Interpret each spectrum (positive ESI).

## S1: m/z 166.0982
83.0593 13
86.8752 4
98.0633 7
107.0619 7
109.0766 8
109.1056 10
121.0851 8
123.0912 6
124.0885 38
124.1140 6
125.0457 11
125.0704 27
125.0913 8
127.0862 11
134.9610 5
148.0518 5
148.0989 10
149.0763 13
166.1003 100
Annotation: Precursor loses C2H2O to 124.0885. Low-mass fragments fit 123.0912 C7H11N2+, 109.0766 C6H9N2+. Formula: undetermined. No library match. Elutes at 13.3 min.

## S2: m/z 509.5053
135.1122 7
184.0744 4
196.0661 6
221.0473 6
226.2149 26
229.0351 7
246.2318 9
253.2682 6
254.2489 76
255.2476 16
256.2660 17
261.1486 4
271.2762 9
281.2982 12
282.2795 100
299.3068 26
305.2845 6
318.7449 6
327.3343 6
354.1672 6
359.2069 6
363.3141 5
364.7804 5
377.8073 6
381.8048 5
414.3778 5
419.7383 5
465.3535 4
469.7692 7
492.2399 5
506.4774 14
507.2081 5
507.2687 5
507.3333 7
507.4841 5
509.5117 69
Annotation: Tentative formulas, best first: C32H65N2O2+, score 0.26. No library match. Elutes at 13.3 min.

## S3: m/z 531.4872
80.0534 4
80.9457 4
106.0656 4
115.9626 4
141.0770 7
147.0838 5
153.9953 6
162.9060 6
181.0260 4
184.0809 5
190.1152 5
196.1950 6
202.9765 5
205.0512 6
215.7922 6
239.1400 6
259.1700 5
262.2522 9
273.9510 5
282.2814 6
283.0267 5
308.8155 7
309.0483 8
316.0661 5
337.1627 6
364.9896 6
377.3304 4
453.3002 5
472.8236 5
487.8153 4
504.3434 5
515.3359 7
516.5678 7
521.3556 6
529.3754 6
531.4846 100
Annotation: Ion formula C32H64N2NaO2+; adduct and structure open. This ion alone may not settle the call. Elutes at 13.3 min.

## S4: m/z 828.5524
86.0967 9 C5H12N+
99.0836 3
104.1077 4
125.0005 5 C2H6O4P+
146.9822 17
163.1463 4
184.0743 100 C5H15NO4P+
185.0823 3
245.0723 2
250.1371 3
305.9837 10
306.9802 5
525.3051 2
552.1792 3
623.5117 4
627.5380 4
645.4894 8
646.4770 3
649.5151 10
650.5377 3
651.5223 3
675.1821 3
769.4917 3
773.5029 4
808.6719 2
810.6275 2
811.4944 3
811.6023 3
824.6582 3
825.4739 8
826.4797 4
826.5755 2
826.6230 3
826.6779 3
827.0212 2
828.5556 19 C48H79NO8P+ (precursor)
Annotation: Likely formula C48H78NO8P ([M+H]+, ion C48H79NO8P+). Elutes at 13.4 min.

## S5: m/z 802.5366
81.0711 1
86.0983 4
98.9872 1
125.0000 4
146.9829 11 C2H5NaO4P+
184.0741 100
185.0759 5
186.0793 1
283.9962 1
599.4968 1
619.4711 4
620.4810 2
621.4862 2
623.5161 2
625.5184 1
743.4724 1
798.6005 3
799.6362 3
800.6130 2
800.6923 1
802.5349 11 C44H78NNaO8P+ (precursor)
Annotation: Tentative composition C44H78NNaO8P+. Elutes at 13.5 min.

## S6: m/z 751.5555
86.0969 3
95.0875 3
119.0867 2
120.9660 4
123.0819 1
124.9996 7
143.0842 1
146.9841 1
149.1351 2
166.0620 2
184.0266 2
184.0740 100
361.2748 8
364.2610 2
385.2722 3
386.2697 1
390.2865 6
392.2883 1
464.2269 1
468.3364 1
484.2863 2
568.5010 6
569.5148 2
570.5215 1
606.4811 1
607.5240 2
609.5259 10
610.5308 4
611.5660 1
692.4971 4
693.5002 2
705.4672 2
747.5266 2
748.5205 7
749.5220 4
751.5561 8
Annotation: Tentative composition C40H81NO7PS+. What was isolated is the M+1 isotope of that ion. Elutes at 13.5 min.

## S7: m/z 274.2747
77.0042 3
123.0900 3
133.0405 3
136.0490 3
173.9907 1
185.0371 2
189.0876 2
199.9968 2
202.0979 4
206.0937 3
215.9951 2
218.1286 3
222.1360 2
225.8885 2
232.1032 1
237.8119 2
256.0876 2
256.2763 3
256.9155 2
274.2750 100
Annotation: Tentative composition C16H36NO2+. Elutes at 13.6 min.

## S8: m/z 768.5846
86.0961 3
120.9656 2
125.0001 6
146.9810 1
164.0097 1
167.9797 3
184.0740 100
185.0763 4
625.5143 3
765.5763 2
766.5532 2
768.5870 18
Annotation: Tentative composition C44H81NO7P+. What was isolated is the M+2 isotope of that ion. Elutes at 13.6 min.

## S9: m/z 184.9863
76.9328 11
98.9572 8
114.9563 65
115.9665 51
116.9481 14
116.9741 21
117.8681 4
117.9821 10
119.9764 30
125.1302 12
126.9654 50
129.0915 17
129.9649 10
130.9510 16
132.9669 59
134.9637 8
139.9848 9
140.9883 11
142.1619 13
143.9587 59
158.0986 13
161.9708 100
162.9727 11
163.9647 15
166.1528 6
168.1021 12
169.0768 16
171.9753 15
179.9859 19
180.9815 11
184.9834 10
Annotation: Reads as inorganic or metal-containing ion. Elutes at 13.7 min.

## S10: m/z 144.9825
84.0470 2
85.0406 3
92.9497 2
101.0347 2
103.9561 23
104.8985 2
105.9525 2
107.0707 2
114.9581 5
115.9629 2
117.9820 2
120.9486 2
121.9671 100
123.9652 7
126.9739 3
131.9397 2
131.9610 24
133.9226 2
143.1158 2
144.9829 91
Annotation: Reads as inorganic or metal-containing ion. Elutes at 13.8 min.

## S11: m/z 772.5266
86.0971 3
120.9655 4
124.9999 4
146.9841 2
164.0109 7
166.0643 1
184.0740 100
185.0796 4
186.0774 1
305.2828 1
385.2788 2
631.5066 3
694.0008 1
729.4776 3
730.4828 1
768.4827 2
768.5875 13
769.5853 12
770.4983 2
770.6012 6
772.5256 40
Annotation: Tentative composition C43H76NNaO7P+. A better scan would help confirm this. Elutes at 13.8 min.

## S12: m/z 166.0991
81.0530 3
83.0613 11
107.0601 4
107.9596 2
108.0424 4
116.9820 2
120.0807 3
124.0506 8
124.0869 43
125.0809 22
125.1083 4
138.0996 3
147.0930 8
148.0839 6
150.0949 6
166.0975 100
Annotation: Low-mass fragments fit 124.0869 C6H10N3+, 124.0506 C5H6N3O+, 120.0807 C8H10N+, 107.0601 C6H7N2+, 83.0613 C4H7N2+. Formula: undetermined. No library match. Elutes at 13.8 min.

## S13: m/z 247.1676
80.9500 3
105.9559 2
106.9302 2
107.0552 2
117.9589 4
124.0872 100 C6H10N3+
125.0912 10
148.0898 6
149.0934 3
150.9606 4
163.9640 5
165.0850 2
165.1112 4
177.9674 2
181.9773 3
189.1138 2
190.0843 3
201.0632 3
202.0844 2
204.9921 9
205.9911 3
206.1398 6 C10H16N5+ (C2H3N lost)
207.1454 3
223.0059 4
232.8583 2
235.8946 2
247.1693 13 C12H19N6+ (precursor)
Annotation: Ion formula C12H19N6+; adduct and structure open. A better scan would help confirm this. Elutes at 13.8 min.

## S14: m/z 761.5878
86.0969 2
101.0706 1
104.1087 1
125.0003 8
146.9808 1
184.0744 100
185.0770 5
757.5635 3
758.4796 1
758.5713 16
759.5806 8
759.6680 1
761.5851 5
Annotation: Probably PC 34:1, C42H82NO8P, as [M+H]+. What was isolated is the M+1 isotope of that ion. Elutes at 13.8 min.

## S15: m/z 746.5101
79.0544 6 C6H7+
81.0709 8 C6H9+
93.0705 6 C7H9+
95.0853 10 C7H11+
109.1032 9
119.0826 10
121.1010 12 C9H13+
133.1024 13 C10H13+
134.1043 5
145.0996 6
147.1189 9
157.1017 6 C12H13+
159.1163 6 C12H15+
164.0114 8 C4H7NO4P+
184.0744 100 C5H15NO4P+
203.1798 5 C15H23+
287.2383 6 C20H31O+
292.3006 15 C20H38N+
361.2236 4
361.2751 94 C23H37O3+
362.2777 20
387.2921 10 C25H39O3+
390.2778 48 C20H41NO4P+
484.2800 16
568.5033 7
601.5165 4
602.5220 8
603.5201 4
609.5258 37 C41H69O3+
610.5312 4
703.4645 6
704.4681 5 C40H67NO7P+ (C3H6 lost)
742.5718 8
743.5751 11
744.5873 28
746.5036 31
Annotation: Tentative composition C43H73NO7P+. A better scan would help confirm this. Elutes at 13.8 min.

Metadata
Source: Homo sapiens
MS platform: maXis 4G
Preparation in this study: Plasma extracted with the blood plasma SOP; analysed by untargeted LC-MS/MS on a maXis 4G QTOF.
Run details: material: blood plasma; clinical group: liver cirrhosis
Data set: Nobel twin study blood plasma
Tags: blood, serum, twins, NAFLD, Cirrhosis
Accession: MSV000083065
